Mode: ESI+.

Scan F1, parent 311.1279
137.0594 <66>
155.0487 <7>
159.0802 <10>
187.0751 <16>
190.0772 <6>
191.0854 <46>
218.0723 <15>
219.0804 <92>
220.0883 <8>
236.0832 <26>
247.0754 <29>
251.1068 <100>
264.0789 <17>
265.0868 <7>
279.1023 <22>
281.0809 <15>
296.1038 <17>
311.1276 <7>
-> The ion is C19H19O4+. RT 9.6 min.
Peak formulas, by exact mass: 311.1276 precursor | 296.1038 C18H16O4+• | 247.0754 C17H11O2+ loss of C2H8O2 | 236.0832 C16H12O2+• | 219.0804 C16H11O+ loss of C3H8O3 | 218.0723 C16H10O+• | 191.0854 C15H11+ loss of C4H8O4 | 187.0751 C12H11O2+ loss of C7H8O2 | 159.0802 C11H11O+ loss of C8H8O3 | 155.0487 C11H7O+ loss of C8H12O3 | 137.0594 C8H9O2+ loss of C11H10O2

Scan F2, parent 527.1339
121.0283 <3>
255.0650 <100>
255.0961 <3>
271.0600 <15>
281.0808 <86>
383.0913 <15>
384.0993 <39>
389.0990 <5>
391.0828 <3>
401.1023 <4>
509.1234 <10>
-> Ion C30H23O9+, likely [M+H]+ of C30H22O9; structure open. RT 9.8 min.
Peak formulas, by exact mass: 281.0808 C17H13O4+ | 271.0600 C15H11O5+ | 255.0650 C15H11O4+

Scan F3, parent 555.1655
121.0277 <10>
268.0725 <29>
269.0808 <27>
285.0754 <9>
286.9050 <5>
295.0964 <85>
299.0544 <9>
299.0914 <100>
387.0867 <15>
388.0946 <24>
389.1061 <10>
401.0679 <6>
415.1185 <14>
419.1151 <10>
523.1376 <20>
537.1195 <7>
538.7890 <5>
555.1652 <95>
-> Precursor loses CH4O to 523.1376. Low-mass fragments fit 121.0277 C7H5O2+. RT 9.9 min.

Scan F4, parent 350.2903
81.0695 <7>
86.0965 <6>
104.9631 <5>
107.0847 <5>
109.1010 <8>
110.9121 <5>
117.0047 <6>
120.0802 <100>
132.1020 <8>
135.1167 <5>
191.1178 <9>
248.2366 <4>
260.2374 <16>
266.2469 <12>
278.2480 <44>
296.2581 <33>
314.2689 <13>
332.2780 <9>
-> Ion C18H40NO5+, likely [M+H]+ of C18H39NO5; structure open. RT 9.3 min.
Peak formulas, by exact mass: 332.2780 C18H38NO4+ loss of H2O | 296.2581 C18H34NO2+ loss of 3 H2O | 266.2469 C17H32NO+ loss of CH8O4 | 248.2366 C17H30N+ loss of CH10O5 | 135.1167 C10H15+ | 132.1020 C6H14NO2+ | 120.0802 C8H10N+ | 109.1010 C8H13+ | 107.0847 C8H11+ | 86.0965 C5H12N+ | 81.0695 C6H9+

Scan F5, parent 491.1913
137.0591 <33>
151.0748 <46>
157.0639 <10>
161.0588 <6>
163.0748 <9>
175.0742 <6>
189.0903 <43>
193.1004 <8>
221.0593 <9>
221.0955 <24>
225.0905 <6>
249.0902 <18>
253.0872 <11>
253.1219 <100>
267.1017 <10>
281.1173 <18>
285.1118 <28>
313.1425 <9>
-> Tentative composition C25H31O10+. RT 9.5 min.
Peak formulas, by exact mass: 313.1425 C19H21O4+ loss of C6H10O6 | 285.1118 C17H17O4+ | 253.1219 C17H17O2+ | 249.0902 C17H13O2+ | 225.0905 C15H13O2+ | 221.0955 C16H13O+ | 221.0593 C15H9O2+ | 193.1004 C15H13+ | 189.0903 C12H13O2+ | 175.0742 C11H11O2+ | 163.0748 C10H11O2+ | 161.0588 C10H9O2+ | 157.0639 C11H9O+ | 151.0748 C9H11O2+ | 137.0591 C8H9O2+

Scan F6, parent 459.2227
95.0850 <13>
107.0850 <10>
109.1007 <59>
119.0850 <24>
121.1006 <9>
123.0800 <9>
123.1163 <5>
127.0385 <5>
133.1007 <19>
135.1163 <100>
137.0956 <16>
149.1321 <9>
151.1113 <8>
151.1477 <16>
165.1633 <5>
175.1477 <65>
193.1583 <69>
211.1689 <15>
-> [M+H]+ of C22H34O10; a weak lead is CC1=CC(=O)CC(C)(C)C1CCC(C)OC1OC(COC(=O)CC(=O)O)C(O)C(O)C1O or something close to it. RT 10.2 min.
Peak formulas, by exact mass: 211.1689 C13H23O2+ | 193.1583 C13H21O+ | 175.1477 C13H19+ | 165.1633 C12H21+ | 151.1477 C11H19+ | 151.1113 C10H15O+ | 149.1321 C11H17+ | 137.0956 C9H13O+ | 135.1163 C10H15+ | 133.1007 C10H13+ | 127.0385 C6H7O3+ | 123.1163 C9H15+ | 123.0800 C8H11O+ | 121.1006 C9H13+ | 119.0850 C9H11+ | 109.1007 C8H13+ | 107.0850 C8H11+ | 95.0850 C7H11+
Candidates for C22H34O10 [M+H]+, with the chance of each: CC1=CC(=O)CC(C)(C)C1CCC(C)OC1OC(COC(=O)CC(=O)O)C(O)C(O)C1O, p=69% | other, p=31%

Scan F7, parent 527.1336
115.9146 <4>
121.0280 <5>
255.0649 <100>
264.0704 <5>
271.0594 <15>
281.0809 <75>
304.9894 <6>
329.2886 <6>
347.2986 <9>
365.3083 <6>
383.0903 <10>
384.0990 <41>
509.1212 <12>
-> Ion C30H23O9+, likely [M+H]+ of C30H22O9; structure open. RT 9.7 min.
Peak formulas, by exact mass: 509.1212 C30H21O8+ loss of H2O | 384.0990 C24H16O5+• | 383.0903 C24H15O5+ loss of C6H8O4 | 271.0594 C15H11O5+ | 255.0649 C15H11O4+ | 121.0280 C7H5O2+

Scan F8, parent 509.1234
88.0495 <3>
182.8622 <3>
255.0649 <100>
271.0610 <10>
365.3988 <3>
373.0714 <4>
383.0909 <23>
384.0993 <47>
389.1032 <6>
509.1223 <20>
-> Tentative composition C30H21O8+. This ion alone may not settle the call. RT 10.0 min.
Peak formulas, by exact mass: 509.1223 precursor | 383.0909 C24H15O5+ loss of C6H6O3 | 255.0649 C15H11O4+

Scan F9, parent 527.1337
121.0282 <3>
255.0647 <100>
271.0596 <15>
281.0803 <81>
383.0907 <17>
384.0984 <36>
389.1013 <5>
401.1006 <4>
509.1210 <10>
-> Ion C30H23O9+, likely [M+H]+ of C30H22O9; structure open. RT 10.1 min.
Peak formulas, by exact mass: 509.1210 C30H21O8+ loss of H2O | 401.1006 C24H17O6+ loss of C6H6O3 | 389.1013 C23H17O6+ loss of C7H6O3 | 384.0984 C24H16O5+• | 383.0907 C24H15O5+ loss of C6H8O4 | 281.0803 C17H13O4+ | 271.0596 C15H11O5+ | 255.0647 C15H11O4+

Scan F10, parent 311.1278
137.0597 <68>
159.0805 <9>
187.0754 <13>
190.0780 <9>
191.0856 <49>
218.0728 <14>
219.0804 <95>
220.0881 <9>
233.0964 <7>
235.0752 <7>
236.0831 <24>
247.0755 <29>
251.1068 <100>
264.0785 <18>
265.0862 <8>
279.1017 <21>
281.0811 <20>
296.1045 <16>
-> The ion is C19H19O4+. RT 9.7 min.
Peak formulas, by exact mass: 247.0755 C17H11O2+ loss of C2H8O2 | 236.0831 C16H12O2+• | 235.0752 C16H11O2+ loss of C3H8O2 | 219.0804 C16H11O+ loss of C3H8O3 | 218.0728 C16H10O+• | 191.0856 C15H11+ loss of C4H8O4 | 187.0754 C12H11O2+ loss of C7H8O2 | 159.0805 C11H11O+ loss of C8H8O3 | 137.0597 C8H9O2+ loss of C11H10O2

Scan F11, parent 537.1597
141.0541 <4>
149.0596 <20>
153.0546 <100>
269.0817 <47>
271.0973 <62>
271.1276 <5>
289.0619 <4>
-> Tentative composition C25H29O13+. This ion alone may not settle the call. RT 10.0 min.
Peak formulas, by exact mass: 153.0546 C8H9O3+ | 149.0596 C9H9O2+ | 141.0541 C7H9O3+

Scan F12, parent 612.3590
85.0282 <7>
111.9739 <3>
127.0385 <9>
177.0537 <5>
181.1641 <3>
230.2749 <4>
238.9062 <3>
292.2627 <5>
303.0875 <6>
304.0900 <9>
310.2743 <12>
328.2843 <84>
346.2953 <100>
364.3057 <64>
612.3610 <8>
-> Ion C28H54NO13+, likely [M+H]+ of C28H53NO13; structure open. RT 9.9 min.

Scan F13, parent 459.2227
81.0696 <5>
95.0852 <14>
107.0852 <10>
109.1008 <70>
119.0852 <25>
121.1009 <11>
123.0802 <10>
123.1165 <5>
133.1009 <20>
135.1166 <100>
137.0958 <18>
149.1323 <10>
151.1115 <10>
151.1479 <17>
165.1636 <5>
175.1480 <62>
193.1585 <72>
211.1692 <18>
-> [M+H]+ of C22H34O10; a weak lead is CC1=CC(=O)CC(C)(C)C1CCC(C)OC1OC(COC(=O)CC(=O)O)C(O)C(O)C1O or something close to it. Likely class: Fatty Acyls. RT 10.2 min.
Peak formulas, by exact mass: 211.1692 C13H23O2+ | 193.1585 C13H21O+ | 175.1480 C13H19+ | 165.1636 C12H21+ | 151.1479 C11H19+ | 151.1115 C10H15O+ | 149.1323 C11H17+ | 137.0958 C9H13O+ | 135.1166 C10H15+ | 133.1009 C10H13+ | 123.1165 C9H15+ | 123.0802 C8H11O+ | 121.1009 C9H13+ | 119.0852 C9H11+ | 109.1008 C8H13+ | 107.0852 C8H11+ | 95.0852 C7H11+ | 81.0696 C6H9+
Candidates for C22H34O10 [M+H]+, with the chance of each: CC1=CC(=O)CC(C)(C)C1CCC(C)OC1OC(COC(=O)CC(=O)O)C(O)C(O)C1O, p=69% | other, p=31%

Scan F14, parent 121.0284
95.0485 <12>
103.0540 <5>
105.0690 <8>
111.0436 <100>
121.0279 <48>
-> The ion is C7H5O2+. May be an in-source fragment. RT 9.9 min.

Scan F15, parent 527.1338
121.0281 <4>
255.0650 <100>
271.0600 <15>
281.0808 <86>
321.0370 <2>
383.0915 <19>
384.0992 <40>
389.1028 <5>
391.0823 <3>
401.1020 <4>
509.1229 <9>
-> Ion C30H23O9+, likely [M+H]+ of C30H22O9; structure open. RT 9.9 min.
Peak formulas, by exact mass: 281.0808 C17H13O4+ | 271.0600 C15H11O5+ | 255.0650 C15H11O4+

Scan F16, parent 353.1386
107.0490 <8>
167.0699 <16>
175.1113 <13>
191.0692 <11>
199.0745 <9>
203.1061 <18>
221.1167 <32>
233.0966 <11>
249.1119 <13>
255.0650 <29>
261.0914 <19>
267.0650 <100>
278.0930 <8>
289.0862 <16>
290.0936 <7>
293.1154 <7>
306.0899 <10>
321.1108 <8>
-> Tentative composition C21H21O5+. RT 9.4 min.
Peak formulas, by exact mass: 321.1108 C20H17O4+ loss of CH4O | 293.1154 C19H17O3+ loss of C2H4O2 | 267.0650 C16H11O4+ loss of C5H10O | 255.0650 C15H11O4+ loss of C6H10O | 249.1119 C14H17O4+ loss of C7H4O | 221.1167 C13H17O3+ loss of C8H4O2 | 203.1061 C13H15O2+ loss of C8H6O3 | 199.0745 C13H11O2+ loss of C8H10O3 | 191.0692 C11H11O3+ loss of C10H10O2 | 175.1113 C12H15O+ loss of C9H6O4 | 167.0699 C9H11O3+ loss of C12H10O2 | 107.0490 C7H7O+

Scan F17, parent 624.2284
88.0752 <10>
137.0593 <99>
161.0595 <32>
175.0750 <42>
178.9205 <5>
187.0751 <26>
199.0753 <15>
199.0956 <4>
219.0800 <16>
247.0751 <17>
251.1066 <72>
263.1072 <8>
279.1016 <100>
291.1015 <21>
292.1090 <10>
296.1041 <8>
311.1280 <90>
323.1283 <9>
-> Ion C29H38NO14+, likely [M+NH4]+ of C29H34O14; structure open. RT 10.0 min.
Peak formulas, by exact mass: 292.1090 C19H16O3+• | 291.1015 C19H15O3+ | 251.1066 C17H15O2+ | 247.0751 C17H11O2+ | 219.0800 C16H11O+ | 199.0956 C10H15O4+ | 199.0753 C13H11O2+ | 187.0751 C12H11O2+ | 175.0750 C11H11O2+ | 161.0595 C10H9O2+ | 137.0593 C8H9O2+
Candidates for C29H34O14 [M+NH4]+, with the chance of each: COc1cc(C2Oc3c(OC)cc(C=CCOC4OC(COC(=O)CC(=O)O)C(O)C(O)C4O)cc3C2CO)ccc1O (in silico), p=10% | other, p=90%

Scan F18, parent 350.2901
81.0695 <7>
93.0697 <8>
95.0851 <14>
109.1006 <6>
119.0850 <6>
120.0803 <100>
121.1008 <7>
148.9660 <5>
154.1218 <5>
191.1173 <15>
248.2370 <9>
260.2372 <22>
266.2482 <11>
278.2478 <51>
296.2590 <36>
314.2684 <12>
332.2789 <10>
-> Ion C18H40NO5+, likely [M+H]+ of C18H39NO5; structure open. RT 9.2 min.
Peak formulas, by exact mass: 332.2789 C18H38NO4+ loss of H2O | 314.2684 C18H36NO3+ loss of 2 H2O | 278.2478 C18H32NO+ loss of H8O4 | 260.2372 C18H30N+ loss of H10O5 | 248.2370 C17H30N+ loss of CH10O5 | 154.1218 C9H16NO+ loss of C9H24O4 | 121.1008 C9H13+ | 120.0803 C8H10N+ | 119.0850 C9H11+ | 109.1006 C8H13+ | 95.0851 C7H11+ | 93.0697 C7H9+ | 81.0695 C6H9+

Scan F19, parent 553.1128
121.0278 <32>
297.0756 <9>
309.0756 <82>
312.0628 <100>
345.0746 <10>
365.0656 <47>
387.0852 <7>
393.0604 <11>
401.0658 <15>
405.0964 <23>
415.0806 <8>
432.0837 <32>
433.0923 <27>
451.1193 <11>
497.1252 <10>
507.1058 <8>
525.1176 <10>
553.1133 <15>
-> Ion C31H21O10+, likely [M+H]+ of C31H20O10; structure open. RT 9.7 min.

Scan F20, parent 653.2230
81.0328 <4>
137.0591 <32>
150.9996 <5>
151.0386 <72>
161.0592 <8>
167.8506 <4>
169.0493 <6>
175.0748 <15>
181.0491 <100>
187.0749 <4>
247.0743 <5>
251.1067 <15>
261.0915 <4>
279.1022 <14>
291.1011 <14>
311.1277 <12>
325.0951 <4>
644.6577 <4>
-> Tentative composition C34H37O13+. RT 9.4 min.
Peak formulas, by exact mass: 311.1277 C19H19O4+ | 291.1011 C19H15O3+ | 251.1067 C17H15O2+ | 247.0743 C17H11O2+ | 187.0749 C12H11O2+ | 181.0491 C9H9O4+ | 175.0748 C11H11O2+ | 169.0493 C8H9O4+ | 161.0592 C10H9O2+ | 151.0386 C8H7O3+ | 137.0591 C8H9O2+ | 81.0328 C5H5O+

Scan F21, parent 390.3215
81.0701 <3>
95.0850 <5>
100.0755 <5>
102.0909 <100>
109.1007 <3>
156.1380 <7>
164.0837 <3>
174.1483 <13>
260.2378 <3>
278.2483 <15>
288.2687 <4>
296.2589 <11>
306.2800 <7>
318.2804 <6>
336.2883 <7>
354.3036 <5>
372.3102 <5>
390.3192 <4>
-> Ion C21H44NO5+, likely [M+H]+ of C21H43NO5; structure open. RT 10.2 min.
Peak formulas, by exact mass: 390.3192 precursor | 372.3102 C21H42NO4+ loss of H2O | 336.2883 C21H38NO2+ loss of 3 H2O | 174.1483 C9H20NO2+ | 156.1380 C9H18NO+ | 102.0909 C5H12NO+ | 100.0755 C5H10NO+ | 95.0850 C7H11+

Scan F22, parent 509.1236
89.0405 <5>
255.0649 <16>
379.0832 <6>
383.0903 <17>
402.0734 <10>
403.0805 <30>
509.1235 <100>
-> Tentative composition C30H21O8+. RT 10.2 min.
Peak formulas, by exact mass: 509.1235 precursor | 403.0805 C23H15O7+ loss of C7H6O | 383.0903 C24H15O5+ loss of C6H6O3 | 255.0649 C15H11O4+

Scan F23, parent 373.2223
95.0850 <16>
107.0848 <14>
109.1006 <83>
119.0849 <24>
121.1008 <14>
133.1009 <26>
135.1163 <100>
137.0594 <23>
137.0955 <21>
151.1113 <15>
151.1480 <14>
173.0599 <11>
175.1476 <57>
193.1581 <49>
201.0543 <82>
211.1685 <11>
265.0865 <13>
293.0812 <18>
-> Ion C19H33O7+, likely [M+H]+ of C19H32O7; structure open. RT 9.8 min.
Peak formulas, by exact mass: 211.1685 C13H23O2+ loss of C6H10O5 | 201.0543 C12H9O3+ loss of C7H24O4 | 193.1581 C13H21O+ loss of C6H12O6 | 175.1476 C13H19+ loss of C6H14O7 | 173.0599 C11H9O2+ | 151.1480 C11H19+ | 151.1113 C10H15O+ | 137.0955 C9H13O+ | 137.0594 C8H9O2+ | 135.1163 C10H15+ | 133.1009 C10H13+ | 121.1008 C9H13+ | 119.0849 C9H11+ | 109.1006 C8H13+ | 107.0848 C8H11+ | 95.0850 C7H11+

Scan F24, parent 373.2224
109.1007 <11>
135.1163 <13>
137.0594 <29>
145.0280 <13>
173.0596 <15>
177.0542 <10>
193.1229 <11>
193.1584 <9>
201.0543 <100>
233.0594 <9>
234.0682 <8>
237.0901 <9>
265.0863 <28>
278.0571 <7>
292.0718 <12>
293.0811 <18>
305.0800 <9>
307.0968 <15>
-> Ion C19H33O7+, likely [M+H]+ of C19H32O7; structure open. Likely class: Fatty Acyls. A better scan would help confirm this. RT 9.6 min.
Peak formulas, by exact mass: 201.0543 C12H9O3+ loss of C7H24O4 | 193.1584 C13H21O+ loss of C6H12O6 | 177.0542 C10H9O3+ loss of C9H24O4 | 173.0596 C11H9O2+ | 145.0280 C9H5O2+ | 137.0594 C8H9O2+ | 135.1163 C10H15+ | 109.1007 C8H13+
Candidates for C19H32O7 [M+H]+, with the chance of each: CC1=CC(=O)CC(C)(C)C1CCC(C)OC1OC(CO)C(O)C(O)C1O, p=11% | other, p=89%

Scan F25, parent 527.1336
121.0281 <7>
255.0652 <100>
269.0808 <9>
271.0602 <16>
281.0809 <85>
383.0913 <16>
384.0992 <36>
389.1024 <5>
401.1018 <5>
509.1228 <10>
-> Ion C30H23O9+, likely [M+H]+ of C30H22O9; structure open. RT 10.0 min.

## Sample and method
Organism or sample type: Sorghum bicolor
MS platform: Orbitrap Fusion
Method: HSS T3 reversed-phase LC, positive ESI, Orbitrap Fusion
Material: root
Strain: accession PI56
Project: Sorghum Root Metabolomics
Tags: Sorghum, root, plant
